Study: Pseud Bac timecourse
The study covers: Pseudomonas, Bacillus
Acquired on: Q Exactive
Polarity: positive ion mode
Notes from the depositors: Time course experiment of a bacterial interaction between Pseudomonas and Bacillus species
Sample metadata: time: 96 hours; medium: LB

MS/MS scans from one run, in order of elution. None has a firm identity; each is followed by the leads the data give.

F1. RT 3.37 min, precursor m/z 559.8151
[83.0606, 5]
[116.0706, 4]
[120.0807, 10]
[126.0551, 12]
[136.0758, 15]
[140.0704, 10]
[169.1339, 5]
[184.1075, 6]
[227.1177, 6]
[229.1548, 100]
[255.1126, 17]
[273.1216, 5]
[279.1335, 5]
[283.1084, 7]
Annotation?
Low-mass fragments fit 169.1339 C9H17N2O+, 140.0704 C7H10NO2+, 136.0758 C8H10NO+, 126.0551 C6H8NO2+, 120.0807 C8H10N+, 83.0606 C4H7N2+. No confident formula. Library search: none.

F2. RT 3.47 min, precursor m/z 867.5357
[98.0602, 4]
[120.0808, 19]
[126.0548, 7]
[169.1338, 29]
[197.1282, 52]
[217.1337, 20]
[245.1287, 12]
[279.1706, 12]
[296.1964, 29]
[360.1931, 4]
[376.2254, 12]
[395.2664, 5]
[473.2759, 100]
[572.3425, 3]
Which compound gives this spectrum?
Ion formula probably C45H71N8O9+.
Peak assignments: 120.0808 C8H10N+ | 126.0548 C6H8NO2+ | 169.1338 C9H17N2O+ | 197.1282 C10H17N2O2+ | 217.1337 C13H17N2O+ | 245.1287 C14H17N2O2+ | 279.1706 C15H23N2O3+ | 296.1964 C15H26N3O3+ | 376.2254 C21H26N7+

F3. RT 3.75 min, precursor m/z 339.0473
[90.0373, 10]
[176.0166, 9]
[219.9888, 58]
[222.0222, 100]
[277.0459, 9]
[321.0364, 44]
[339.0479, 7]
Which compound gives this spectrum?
Ion formula probably C14H15N2O4S2+.
Peak assignments: 90.0373 C3H8NS+ | 176.0166 C9H6NOS+ | 219.9888 C10H6NOS2+ | 222.0222 C10H8NO3S+ | 277.0459 C13H13N2OS2+ (CH2O3 lost) | 321.0364 C14H13N2O3S2+ (H2O lost) | 339.0479 C14H15N2O4S2+ (precursor)
